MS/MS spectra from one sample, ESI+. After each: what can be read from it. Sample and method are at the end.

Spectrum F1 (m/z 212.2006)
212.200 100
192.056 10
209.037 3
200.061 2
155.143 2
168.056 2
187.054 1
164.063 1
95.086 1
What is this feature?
Tentative composition C13H26NO+. Possibly formed in the source. RT 6.2 min.

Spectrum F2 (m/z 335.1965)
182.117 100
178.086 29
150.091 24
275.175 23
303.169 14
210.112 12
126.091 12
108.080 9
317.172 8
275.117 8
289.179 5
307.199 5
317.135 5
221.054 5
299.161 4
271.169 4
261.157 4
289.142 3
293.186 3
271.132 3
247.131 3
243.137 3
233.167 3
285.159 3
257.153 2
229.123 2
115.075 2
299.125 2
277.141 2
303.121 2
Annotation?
Tentative composition C18H27N2O4+. Confidence 0.77. RT 6.3 min.
Peak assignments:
- m/z 108.080 C7H10N+
- m/z 126.091 C7H12NO+
- m/z 150.091 C9H12NO+ (C9H15NO3 lost)
- m/z 178.086 C10H12NO2+ (C8H15NO2 lost)
- m/z 182.117 C10H16NO2+ (C8H11NO2 lost)
- m/z 210.112 C11H16NO3+ (C7H11NO lost)
- m/z 221.054 C10H9N2O4+ (C8H18 lost)
- m/z 275.175 C16H23N2O2+ (C2H4O2 lost)
- m/z 303.169 C17H23N2O3+ (CH4O lost)

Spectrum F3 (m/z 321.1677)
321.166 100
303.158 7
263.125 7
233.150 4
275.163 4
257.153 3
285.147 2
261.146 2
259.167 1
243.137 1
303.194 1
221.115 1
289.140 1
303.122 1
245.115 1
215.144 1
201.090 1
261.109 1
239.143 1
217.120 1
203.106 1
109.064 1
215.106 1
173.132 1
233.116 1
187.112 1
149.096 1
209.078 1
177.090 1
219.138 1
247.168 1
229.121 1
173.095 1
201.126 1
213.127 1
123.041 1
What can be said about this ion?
C16H26NaO5+; most likely C16H26O5 as [M+Na]+. No structure assigned. This scan alone may not settle the call. Confidence 0.86. RT 6.3 min.
Peak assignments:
- m/z 109.064 C7H9O+
- m/z 123.041 C5H8NaO2+ (C11H18O3 lost)
- m/z 149.096 C10H13O+ (C6H13NaO4 lost)
- m/z 173.095 C12H13O+ (C4H13NaO4 lost)
- m/z 173.132 C13H17+ (C3H9NaO5 lost)
- m/z 177.090 C11H13O2+ (C5H13NaO3 lost)
- m/z 187.112 C13H15O+ (C3H11NaO4 lost)
- m/z 201.090 C13H13O2+ (C3H13NaO3 lost)
- m/z 201.126 C14H17O+ (C2H9NaO4 lost)
- m/z 203.106 C13H15O2+ (C3H11NaO3 lost)
- m/z 209.078 C9H14NaO4+ (C7H12O lost)
- m/z 213.127 C15H17O+ (CH9NaO4 lost)
- m/z 215.106 C14H15O2+ (C2H11NaO3 lost)
- m/z 217.120 C12H18NaO2+ (C4H8O3 lost)
- m/z 219.138 C14H19O2+ (C2H7NaO3 lost)
- m/z 221.115 C11H18NaO3+ (C5H8O2 lost)
- m/z 229.121 C15H17O2+ (CH9NaO3 lost)
- m/z 233.116 C14H17O3+ (C2H9NaO2 lost)
- m/z 233.150 C13H22NaO2+ (C3H4O3 lost)
- m/z 243.137 C16H19O2+ (H7NaO3 lost)
- m/z 247.168 C16H23O2+ (H3NaO3 lost)
- m/z 261.109 C13H18NaO4+ (C3H8O lost)
- m/z 263.125 C13H20NaO4+ (C3H6O lost)
- m/z 289.140 C15H22NaO4+ (CH4O lost)
- m/z 321.166 C16H26NaO5+ precursor
Candidates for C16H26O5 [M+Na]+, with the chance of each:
- CC1CCC2(C)C(C)C(O)OC3OC4(C)CCC1C32OO4 0.11
- CC1CCC2C(C)C(O)OC3OC4(C)CCC1C32COO4 0.06
- CC1CCC2C(C)C(O)OC3OC4(C)CCCC1C32OO4 0.03
- not listed 0.80

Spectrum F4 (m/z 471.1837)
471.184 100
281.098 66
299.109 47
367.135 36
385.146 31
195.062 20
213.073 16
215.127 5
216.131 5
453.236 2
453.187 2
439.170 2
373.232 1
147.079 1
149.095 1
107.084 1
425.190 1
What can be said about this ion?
Likely CC(O)CC(=O)OC(C)CC(=O)OC(C)CC(=O)OC(C)CC(=O)OC(C)CC(=O)O (C20H32O11, [M+Na]+). Confidence 0.77. RT 6.3 min.
Peak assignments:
- m/z 195.062 C8H12NaO4+
- m/z 213.073 C8H14NaO5+
- m/z 215.127 C11H19O4+
- m/z 281.098 C12H18NaO6+ (C8H14O5 lost)
- m/z 299.109 C12H20NaO7+ (C8H12O4 lost)
- m/z 367.135 C16H24NaO8+ (C4H8O3 lost)
- m/z 385.146 C16H26NaO9+ (C4H6O2 lost)
- m/z 471.184 C20H32NaO11+ precursor
Candidates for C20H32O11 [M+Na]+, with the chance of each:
- CC(O)CC(=O)OC(C)CC(=O)OC(C)CC(=O)OC(C)CC(=O)OC(C)CC(=O)O 0.77
- not listed 0.23

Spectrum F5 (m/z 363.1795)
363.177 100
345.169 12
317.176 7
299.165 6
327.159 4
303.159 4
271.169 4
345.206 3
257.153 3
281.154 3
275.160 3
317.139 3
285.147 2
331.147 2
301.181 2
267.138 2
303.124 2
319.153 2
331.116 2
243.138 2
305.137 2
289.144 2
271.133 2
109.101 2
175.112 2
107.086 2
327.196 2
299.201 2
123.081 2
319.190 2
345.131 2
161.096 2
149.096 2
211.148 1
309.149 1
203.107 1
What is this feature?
The ion is C20H27O6+. This scan alone may not settle the call. RT 6.4 min.

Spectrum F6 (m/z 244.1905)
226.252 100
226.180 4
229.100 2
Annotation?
The ion is C13H26NO3+. This scan alone may not settle the call. RT 6.4 min.

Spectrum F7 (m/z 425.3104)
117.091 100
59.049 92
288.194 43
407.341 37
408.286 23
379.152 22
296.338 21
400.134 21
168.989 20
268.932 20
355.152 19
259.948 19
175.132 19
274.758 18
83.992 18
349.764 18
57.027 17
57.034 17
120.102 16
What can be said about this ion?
Likely PPG (7), CC(O)COC(C)COC(C)COC(C)COC(C)COC(C)COC(C)CO (C21H44O8, [M+H]+). RT 6.4 min.

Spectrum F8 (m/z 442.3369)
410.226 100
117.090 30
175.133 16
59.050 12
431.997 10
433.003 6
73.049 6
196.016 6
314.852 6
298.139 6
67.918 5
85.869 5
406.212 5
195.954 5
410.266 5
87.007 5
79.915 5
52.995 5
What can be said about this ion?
Tentative composition C21H48NO8+. This scan alone may not settle the call. RT 6.4 min.

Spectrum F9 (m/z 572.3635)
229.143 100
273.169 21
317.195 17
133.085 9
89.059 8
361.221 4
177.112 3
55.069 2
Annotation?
[M+NH4]+ of C26H50O12; best candidate, uncertain: O=C(CCCCCCCCC(=O)OCCOCCOCCOCCO)OCCOCCOCCOCCO. Confidence 0.66. RT 6.4 min.
Peak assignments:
- m/z 89.059 C4H9O2+
- m/z 133.085 C6H13O3+
- m/z 229.143 C12H21O4+
- m/z 273.169 C14H25O5+
Candidates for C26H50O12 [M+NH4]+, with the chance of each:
- O=C(CCCCCCCCC(=O)OCCOCCOCCOCCO)OCCOCCOCCOCCO 0.66
- not listed 0.34

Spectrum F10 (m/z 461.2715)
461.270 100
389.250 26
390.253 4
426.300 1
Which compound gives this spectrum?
C21H42NaO9+; most likely C21H42O9 as [M+Na]+. No structure assigned. This scan alone may not settle the call. Confidence 0.92. RT 6.5 min.
Peak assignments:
- m/z 389.250 C18H38NaO7+ (C3H4O2 lost)
- m/z 461.270 C21H42NaO9+ precursor
Candidates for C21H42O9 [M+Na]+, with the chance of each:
- CCCCCCOCCOCCOCCOCCOCCOCCOCCC(=O)O 0.42
- CC(O)COC(C)COC(C)COC(C)COC(C)COC(C)COCCC(=O)O 0.06
- not listed 0.52

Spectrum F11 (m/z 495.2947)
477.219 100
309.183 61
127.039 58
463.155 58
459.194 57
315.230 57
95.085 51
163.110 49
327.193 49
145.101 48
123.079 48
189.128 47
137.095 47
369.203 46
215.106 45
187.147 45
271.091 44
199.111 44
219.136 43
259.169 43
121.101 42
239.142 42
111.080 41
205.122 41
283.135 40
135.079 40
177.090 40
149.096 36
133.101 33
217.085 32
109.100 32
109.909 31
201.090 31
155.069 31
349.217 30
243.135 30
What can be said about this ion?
Tentative composition C27H43O8+. Confidence 0.77. RT 6.6 min.
Peak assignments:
- m/z 95.085 C7H11+
- m/z 109.100 C8H13+
- m/z 111.080 C7H11O+
- m/z 121.101 C9H13+
- m/z 123.079 C8H11O+
- m/z 127.039 C6H7O3+
- m/z 133.101 C10H13+
- m/z 135.079 C9H11O+
- m/z 137.095 C9H13O+
- m/z 145.101 C11H13+
- m/z 149.096 C10H13O+
- m/z 155.069 C8H11O3+
- m/z 177.090 C11H13O2+
- m/z 187.147 C14H19+
- m/z 199.111 C14H15O+
- m/z 201.090 C13H13O2+
- m/z 205.122 C13H17O2+
- m/z 215.106 C14H15O2+
- m/z 217.085 C13H13O3+
- m/z 239.142 C17H19O+
- m/z 259.169 C17H23O2+
- m/z 315.230 C21H31O2+ (C6H12O6 lost)

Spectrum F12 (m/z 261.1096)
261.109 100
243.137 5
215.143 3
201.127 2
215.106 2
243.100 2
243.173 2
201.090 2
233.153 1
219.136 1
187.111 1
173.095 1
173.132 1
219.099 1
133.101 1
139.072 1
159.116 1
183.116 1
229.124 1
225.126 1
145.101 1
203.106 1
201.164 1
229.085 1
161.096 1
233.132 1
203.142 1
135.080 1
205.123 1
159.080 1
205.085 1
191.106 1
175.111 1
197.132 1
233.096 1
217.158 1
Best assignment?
Tentative composition C13H18NaO4+. This scan alone may not settle the call. RT 6.6 min.

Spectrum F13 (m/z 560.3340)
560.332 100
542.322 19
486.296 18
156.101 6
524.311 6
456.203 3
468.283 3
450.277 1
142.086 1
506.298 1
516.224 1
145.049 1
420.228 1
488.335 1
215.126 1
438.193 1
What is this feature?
Precursor loses H2O to 542.322, 2 H2O to 524.311. Tentative formulas, best first: C33H47NNaO5+ (score 0.51, explains 86%). The first would be C33H47NO5 as [M+Na]+. If C33H47NNaO5+: assigned ions: 542.322 C33H45NNaO4+, 486.296 C30H41NNaO3+, 450.277 C32H36NO+, 156.101 C8H14NO2+, 142.086 C7H12NO2+. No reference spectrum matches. RT 6.7 min.

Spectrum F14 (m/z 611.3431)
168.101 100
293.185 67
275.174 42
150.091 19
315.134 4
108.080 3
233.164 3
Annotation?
The ion is C33H47N4O7+. This scan alone may not settle the call. Confidence 0.97. RT 6.8 min.
Peak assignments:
- m/z 150.091 C9H12NO+
- m/z 168.101 C9H14NO2+
- m/z 275.174 C16H23N2O2+
- m/z 293.185 C16H25N2O3+

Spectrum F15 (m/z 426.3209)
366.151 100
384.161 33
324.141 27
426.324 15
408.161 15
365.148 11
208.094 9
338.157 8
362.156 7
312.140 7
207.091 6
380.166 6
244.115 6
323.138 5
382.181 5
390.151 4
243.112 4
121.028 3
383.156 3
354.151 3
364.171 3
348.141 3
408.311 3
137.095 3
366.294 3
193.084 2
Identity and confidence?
The ion is C24H44NO5+. This scan alone may not settle the call. Some main peaks are unassigned, so the spectrum may be mixed. RT 6.8 min.

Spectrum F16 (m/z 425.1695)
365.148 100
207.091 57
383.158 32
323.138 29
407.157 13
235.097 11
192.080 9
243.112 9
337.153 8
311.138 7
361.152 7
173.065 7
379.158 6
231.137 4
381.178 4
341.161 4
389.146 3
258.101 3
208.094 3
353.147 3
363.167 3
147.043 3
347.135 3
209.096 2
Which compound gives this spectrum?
Precursor loses H2O to 407.157, C2H2O to 383.158, C2H4O2 to 365.148. No formula scored well. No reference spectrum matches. RT 6.8 min.

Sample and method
Source given for the study: environmental samples
Instrument: LTQ Orbitrap Elite
Preparation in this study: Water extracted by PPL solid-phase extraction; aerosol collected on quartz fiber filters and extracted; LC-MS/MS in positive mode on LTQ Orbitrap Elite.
Latitude and longitude as deposited: 32.54 N, 117.13 W
Material: seawater or river water
Site: Border Field
Extract: PPL solid-phase extraction
Method: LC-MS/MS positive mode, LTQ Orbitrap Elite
Setting: surf zone
Dataset: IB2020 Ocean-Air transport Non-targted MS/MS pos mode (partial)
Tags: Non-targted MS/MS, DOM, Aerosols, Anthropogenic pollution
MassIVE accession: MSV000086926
